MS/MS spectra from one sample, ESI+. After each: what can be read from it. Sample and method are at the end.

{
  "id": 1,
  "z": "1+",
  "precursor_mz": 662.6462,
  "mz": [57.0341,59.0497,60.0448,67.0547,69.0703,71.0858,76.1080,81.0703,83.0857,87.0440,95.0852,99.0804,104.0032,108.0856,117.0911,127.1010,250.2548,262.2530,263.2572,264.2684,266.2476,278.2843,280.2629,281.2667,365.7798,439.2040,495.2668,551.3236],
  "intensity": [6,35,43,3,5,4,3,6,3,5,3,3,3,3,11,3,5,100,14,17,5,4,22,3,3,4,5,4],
  "ion": ["C3H5O+","C3H7O+","C2H6NO+","","C5H9+","","","C6H9+","","C4H7O2+","","","","","C6H13O2+","","","C18H32N+","","C18H34N+","C17H32NO+","C19H36N+","C18H34NO+","","","","",""]
}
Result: A weak lead: Cer 43:2;O2, C43H83NO3, [M+H]+. Estimated probability 0.52. Eluted at 6.4 min.

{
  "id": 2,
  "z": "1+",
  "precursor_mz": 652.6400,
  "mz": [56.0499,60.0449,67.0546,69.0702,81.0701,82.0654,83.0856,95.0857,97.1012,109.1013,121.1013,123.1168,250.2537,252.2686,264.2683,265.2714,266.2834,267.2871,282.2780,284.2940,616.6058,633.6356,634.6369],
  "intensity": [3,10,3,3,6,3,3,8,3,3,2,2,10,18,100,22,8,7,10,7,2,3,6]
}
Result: Tentative formulas, best first: C45H82NO+ 0.39. Fragments with one fitting formula: 95.0857 C7H11+, 81.0701 C6H9+, 60.0449 C2H6NO+. Eluted at 6.3 min.

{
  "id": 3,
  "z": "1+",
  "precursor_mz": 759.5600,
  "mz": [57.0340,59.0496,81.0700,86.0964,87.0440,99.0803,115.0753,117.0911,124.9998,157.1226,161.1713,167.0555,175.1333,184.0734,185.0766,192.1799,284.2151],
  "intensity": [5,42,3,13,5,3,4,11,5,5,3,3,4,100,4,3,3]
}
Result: Fragments with one fitting formula: 157.1226 C9H17O2+, 86.0964 C5H12N+, 59.0496 C3H7O+, 57.0340 C3H5O+. Eluted at 6.3 min.

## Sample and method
Sample origin: Homo sapiens
Mass spectrometer: Q Exactive
Run type: standard
Extract: ethanol-water (9:1)
Method: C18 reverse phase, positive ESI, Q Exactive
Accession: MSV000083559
